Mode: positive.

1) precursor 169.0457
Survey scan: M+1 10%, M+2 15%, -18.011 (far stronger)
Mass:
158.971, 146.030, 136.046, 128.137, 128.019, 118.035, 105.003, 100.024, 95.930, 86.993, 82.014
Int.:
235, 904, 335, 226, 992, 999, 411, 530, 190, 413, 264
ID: Likely magnesium adduct ion: MgC5H9N2O3+. (p = 0.85). Retention 10.0 min. Energy setting: 57.

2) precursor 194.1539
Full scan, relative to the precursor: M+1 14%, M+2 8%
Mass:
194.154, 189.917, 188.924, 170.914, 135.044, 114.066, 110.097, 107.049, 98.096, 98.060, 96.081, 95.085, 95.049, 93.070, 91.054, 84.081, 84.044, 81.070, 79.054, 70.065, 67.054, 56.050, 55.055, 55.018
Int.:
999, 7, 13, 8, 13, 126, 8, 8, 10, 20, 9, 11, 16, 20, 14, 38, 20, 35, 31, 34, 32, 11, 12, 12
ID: The ion is C12H20NO+. (p = 0.98). Retention 10.0 min. Energy setting: 57.
Peak formulas, by exact mass: 194.154 C12H20NO+ (precursor) | 110.097 C7H12N+ loss of C5H8O | 107.049 C7H7O+ loss of C5H13N | 98.096 C6H12N+ loss of C6H8O | 98.060 C5H8NO+ loss of C7H12 | 96.081 C6H10N+ loss of C6H10O | 95.085 C7H11+ loss of C5H9NO | 95.049 C6H7O+ loss of C6H13N | 93.070 C7H9+ | 91.054 C7H7+ | 84.081 C5H10N+ | 84.044 C4H6NO+ | 81.070 C6H9+ | 79.054 C6H7+ | 70.065 C4H8N+ | 67.054 C5H7+ | 56.050 C3H6N+ | 55.055 C4H7+ | 55.018 C3H3O+
Candidates for C12H19NO [M+H]+, with the chance of each: 1-azatricyclo[7.3.1.05,13]tridecan-2-one, O=C1CCC2CCCC3CCCN1C32 (0.38) | something else (0.62)

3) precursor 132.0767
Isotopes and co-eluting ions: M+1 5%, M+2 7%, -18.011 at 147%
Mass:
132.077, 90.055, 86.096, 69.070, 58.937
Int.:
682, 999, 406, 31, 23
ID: Likely Creatine, CN(CC(=O)O)C(=N)N (C4H9N3O2, [M+H]+). Likely class: Carboxylic acids and derivatives. (p = 0.88). Retention 10.0 min. Energy setting: 57.
Peak formulas, by exact mass: 132.077 C4H10N3O2+ (precursor) | 90.055 C3H8NO2+ loss of CH2N2
Candidates for C4H9N3O2 [M+H]+, with the chance of each: Creatine, CN(CC(=O)O)C(=N)N (0.88) | something else (0.12)

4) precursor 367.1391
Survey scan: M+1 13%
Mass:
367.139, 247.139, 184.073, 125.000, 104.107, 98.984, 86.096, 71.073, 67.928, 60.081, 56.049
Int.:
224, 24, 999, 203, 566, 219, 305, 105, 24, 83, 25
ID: Tentative composition C10H29N2O8P2+. (p = 0.64). Retention 10.0 min. Energy setting: 57.
Peak formulas, by exact mass: 367.139 C10H29N2O8P2+ (precursor) | 184.073 C5H15NO4P+ | 125.000 C2H6O4P+ | 104.107 C5H14NO+ | 98.984 H4O4P+ | 86.096 C5H12N+ | 60.081 C3H10N+

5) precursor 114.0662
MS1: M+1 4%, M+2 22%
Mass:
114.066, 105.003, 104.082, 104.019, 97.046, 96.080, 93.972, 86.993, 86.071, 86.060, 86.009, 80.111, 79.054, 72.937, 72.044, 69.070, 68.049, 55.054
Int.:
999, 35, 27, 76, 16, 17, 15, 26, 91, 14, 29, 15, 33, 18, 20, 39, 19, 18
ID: The ion is C4H8N3O+. A better scan would help confirm this. Retention 10.0 min. Energy setting: 57.

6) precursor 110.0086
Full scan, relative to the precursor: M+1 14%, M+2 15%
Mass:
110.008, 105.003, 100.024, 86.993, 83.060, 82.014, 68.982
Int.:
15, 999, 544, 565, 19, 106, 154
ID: Likely magnesium adduct ion: MgC3H4NO2+. (p = 0.97). Retention 10.0 min. Energy setting: 57.

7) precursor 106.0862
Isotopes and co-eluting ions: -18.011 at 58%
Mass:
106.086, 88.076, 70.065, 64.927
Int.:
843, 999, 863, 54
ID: Likely Diethanolamine, OCCNCCO (C4H11NO2, [M+H]+). Likely class: Organonitrogen compounds. (p = 0.87). Retention 10.0 min. Energy setting: 57.
Peak formulas, by exact mass: 106.086 C4H12NO2+ (precursor) | 88.076 C4H10NO+ loss of H2O | 70.065 C4H8N+ loss of 2 H2O
Candidates for C4H11NO2 [M+H]+, with the chance of each: Diethanolamine, OCCNCCO (0.87) | something else (0.13)

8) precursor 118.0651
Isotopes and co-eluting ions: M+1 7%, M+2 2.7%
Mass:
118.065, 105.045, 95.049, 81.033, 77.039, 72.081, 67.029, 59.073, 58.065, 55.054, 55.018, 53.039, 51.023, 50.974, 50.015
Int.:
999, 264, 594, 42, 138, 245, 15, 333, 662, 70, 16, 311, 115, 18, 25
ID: The ion is C8H8N+. Retention 10.0 min. Energy setting: 57.

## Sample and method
Organism or sample type: Homo sapiens
MS platform: Thermo Q Exactive HF hybrid Orbitrap
Material: A549 cells
Time: 4 days
Treatment: mock infection (DMEM only)
Strain: A549
Sample metadata: genotype: Human
Dataset: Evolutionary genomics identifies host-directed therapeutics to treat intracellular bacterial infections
